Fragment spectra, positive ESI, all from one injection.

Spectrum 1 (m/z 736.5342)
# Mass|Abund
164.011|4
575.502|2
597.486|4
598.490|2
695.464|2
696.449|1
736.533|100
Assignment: Best ion formula, uncertain: C40H75NNaO9+. This scan alone may not settle the call. Confidence 0.86. RT = 9.9 min.
Assigned peaks: 575.502 C35H68NaO4+ (C5H7NO5 lost); 597.486 C37H66NaO4+ (C3H9NO5 lost); 736.533 C40H75NNaO9+ precursor

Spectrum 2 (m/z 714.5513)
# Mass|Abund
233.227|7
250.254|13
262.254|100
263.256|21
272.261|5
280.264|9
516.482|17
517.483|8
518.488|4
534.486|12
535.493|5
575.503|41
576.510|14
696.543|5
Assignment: Tentatively the lipid HexCer 34:2;O3 (C40H75NO9, [M+H]+). Confidence 0.54. RT = 9.9 min.
Assigned peaks: 233.227 C17H29+; 250.254 C17H32N+; 262.254 C18H32N+; 272.261 C16H34NO2+; 280.264 C18H34NO+; 517.483 C31H65O5+ (C9H11NO4 lost); 575.503 C37H67O4+ (C3H9NO5 lost); 576.510 C37H68O4+•; 696.543 C40H74NO8+ (H2O lost)

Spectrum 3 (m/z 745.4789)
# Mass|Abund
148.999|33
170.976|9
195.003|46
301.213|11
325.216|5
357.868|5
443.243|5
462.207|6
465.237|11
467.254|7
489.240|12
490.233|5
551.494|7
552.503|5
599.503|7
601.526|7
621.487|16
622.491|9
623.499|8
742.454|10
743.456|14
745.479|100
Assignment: Best ion formula, uncertain: C41H71NaO8P+. Confidence 0.61. RT = 10.2 min.
Possible structures for C41H71O8P [M+Na]+ (probability): CCC=CCC=CCC=CCCCCCCCC(=O)OC(COC(=O)CCCCCCCC=CCC=CCCCCC)COP(=O)(O)OCC: 30%; CCC=CCC=CCC=CCC=CCC=CCCCC(=O)OC(COC(=O)CCCCCCCCCCCCCCC)COP(=O)(O)OCC: 17%; something else: 53%
Assigned peaks: 195.003 C3H9NaO6P+; 301.213 C18H30NaO2+; 465.237 C23H39NaO6P+; 467.254 C23H41NaO6P+; 489.240 C25H39NaO6P+; 621.487 C39H66NaO4+ (C2H5O4P lost); 623.499 C39H68NaO4+ (C2H3O4P lost); 745.479 C41H71NaO8P+ precursor

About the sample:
Source given for the study: food metagenome
Acquired on: maXis
Sample metadata: extract: ethanol; method: C18 RP-UHPLC, Bruker maXis Impact Q-TOF, positive mode LC-MS/MS; material: food and beverage
Title: Global Foodomics dataset 3500
